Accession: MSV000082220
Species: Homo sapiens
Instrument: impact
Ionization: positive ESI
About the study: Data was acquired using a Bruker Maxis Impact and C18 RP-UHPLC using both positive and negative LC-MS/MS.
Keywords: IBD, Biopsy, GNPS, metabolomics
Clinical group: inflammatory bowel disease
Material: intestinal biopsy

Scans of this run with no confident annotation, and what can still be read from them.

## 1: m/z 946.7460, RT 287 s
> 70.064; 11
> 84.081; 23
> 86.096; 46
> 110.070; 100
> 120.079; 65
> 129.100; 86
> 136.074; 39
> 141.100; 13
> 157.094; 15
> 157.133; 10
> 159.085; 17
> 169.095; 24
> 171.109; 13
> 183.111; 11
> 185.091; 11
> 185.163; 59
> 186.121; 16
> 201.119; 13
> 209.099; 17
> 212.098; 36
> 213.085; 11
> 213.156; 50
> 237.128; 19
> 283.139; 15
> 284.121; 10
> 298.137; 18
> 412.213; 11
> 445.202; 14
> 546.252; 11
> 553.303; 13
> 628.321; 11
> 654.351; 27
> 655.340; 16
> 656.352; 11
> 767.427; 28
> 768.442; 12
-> Low-mass fragments fit 86.096 C5H12N+, 84.081 C5H10N+, 70.064 C4H8N+. Possible markers: 86.096 (leucine or isoleucine immonium), 84.081 (lysine or pipecolate immonium).

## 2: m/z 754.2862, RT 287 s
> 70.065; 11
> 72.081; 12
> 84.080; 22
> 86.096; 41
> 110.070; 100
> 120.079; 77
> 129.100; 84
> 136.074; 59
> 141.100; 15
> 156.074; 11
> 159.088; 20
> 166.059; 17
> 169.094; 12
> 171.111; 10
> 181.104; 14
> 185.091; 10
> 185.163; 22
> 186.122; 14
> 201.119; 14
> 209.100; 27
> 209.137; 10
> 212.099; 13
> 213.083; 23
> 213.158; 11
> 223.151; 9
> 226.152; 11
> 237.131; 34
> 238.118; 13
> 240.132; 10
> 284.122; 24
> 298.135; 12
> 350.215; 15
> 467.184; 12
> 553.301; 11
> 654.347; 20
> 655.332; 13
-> Low-mass fragments fit 86.096 C5H12N+, 84.080 C5H10N+, 72.081 C4H10N+, 70.065 C4H8N+. Possible markers: 86.096 (leucine or isoleucine immonium), 84.080 (lysine or pipecolate immonium).

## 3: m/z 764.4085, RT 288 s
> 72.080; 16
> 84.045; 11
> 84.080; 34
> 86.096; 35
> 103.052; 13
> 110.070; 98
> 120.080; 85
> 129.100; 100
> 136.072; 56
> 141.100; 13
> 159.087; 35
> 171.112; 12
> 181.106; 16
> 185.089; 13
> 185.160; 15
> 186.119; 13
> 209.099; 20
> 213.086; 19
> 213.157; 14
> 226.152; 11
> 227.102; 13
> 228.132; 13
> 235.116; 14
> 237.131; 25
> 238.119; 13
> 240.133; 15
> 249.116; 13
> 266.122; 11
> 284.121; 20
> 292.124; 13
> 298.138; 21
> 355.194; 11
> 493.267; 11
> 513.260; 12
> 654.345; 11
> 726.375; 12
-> Low-mass fragments fit 86.096 C5H12N+, 84.080 C5H10N+, 84.045 C4H6NO+, 72.080 C4H10N+. Possible markers: 86.096 (leucine or isoleucine immonium), 84.080 (lysine or pipecolate immonium).
